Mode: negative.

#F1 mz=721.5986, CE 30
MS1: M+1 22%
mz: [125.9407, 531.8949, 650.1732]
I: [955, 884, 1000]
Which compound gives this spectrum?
Ion formula probably C44H81O7-. This scan alone may not settle the call. Much of the strong signal is not assigned to this ion. tR 18.8 min.

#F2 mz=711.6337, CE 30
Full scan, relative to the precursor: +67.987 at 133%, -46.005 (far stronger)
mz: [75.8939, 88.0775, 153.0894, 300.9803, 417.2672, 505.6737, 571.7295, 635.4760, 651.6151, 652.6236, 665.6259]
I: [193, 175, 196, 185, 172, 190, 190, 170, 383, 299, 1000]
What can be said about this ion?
Ion formula probably C43H84NO6-. What was isolated is the M+1 isotope of that ion. tR 18.8 min.

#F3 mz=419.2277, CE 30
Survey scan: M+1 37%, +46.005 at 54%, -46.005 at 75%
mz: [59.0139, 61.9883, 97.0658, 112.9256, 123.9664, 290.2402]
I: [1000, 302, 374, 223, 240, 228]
annotation: ["C2H3O2-", null, "C6H9O-", null, null, null]
Which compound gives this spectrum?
Ion formula probably C20H35O9-. This scan alone may not settle the call. Estimated probability 0.79. tR 18.8 min.

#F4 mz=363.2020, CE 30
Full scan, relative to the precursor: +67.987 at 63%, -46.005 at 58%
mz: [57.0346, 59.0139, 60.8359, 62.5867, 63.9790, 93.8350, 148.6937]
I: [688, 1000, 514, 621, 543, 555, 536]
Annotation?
Ion formula C17H31O8-; adduct and structure open. tR 18.8 min.

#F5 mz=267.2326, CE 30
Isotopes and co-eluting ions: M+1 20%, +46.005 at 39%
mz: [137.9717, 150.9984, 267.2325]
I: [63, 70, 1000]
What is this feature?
Ion formula C17H31O2-; adduct and structure open. This scan alone may not settle the call. tR 18.8 min.

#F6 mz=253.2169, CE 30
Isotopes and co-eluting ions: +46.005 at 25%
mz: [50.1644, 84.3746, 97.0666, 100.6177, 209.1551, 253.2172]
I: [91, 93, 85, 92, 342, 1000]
annotation: [null, null, "C6H9O-", null, "C13H21O2- (C3H8 lost)", "C16H29O2- (precursor)"]
Which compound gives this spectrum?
C16H29O2-; most likely C16H30O2 as [M-H]-. No structure assigned. Likely class: Fatty Acyls. Estimated probability 0.81. tR 18.8 min.

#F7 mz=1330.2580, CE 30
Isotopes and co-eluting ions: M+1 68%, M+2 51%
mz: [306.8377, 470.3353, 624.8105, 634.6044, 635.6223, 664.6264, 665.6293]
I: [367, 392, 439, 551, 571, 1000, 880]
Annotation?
Ion formula probably C84H165N2O8-. This ion alone may not settle the call. Much of the strong signal is not assigned to this ion. tR 18.8 min.

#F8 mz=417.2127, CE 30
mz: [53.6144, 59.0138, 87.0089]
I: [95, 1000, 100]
annotation: [null, "C2H3O2-", "C3H3O3-"]
Best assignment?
Ion formula C20H33O9-; adduct and structure open. Estimated probability 0.97. The spectrum may be mixed. tR 18.8 min.

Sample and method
Instrument: Thermo Orbitrap ID-X Tribrid
Run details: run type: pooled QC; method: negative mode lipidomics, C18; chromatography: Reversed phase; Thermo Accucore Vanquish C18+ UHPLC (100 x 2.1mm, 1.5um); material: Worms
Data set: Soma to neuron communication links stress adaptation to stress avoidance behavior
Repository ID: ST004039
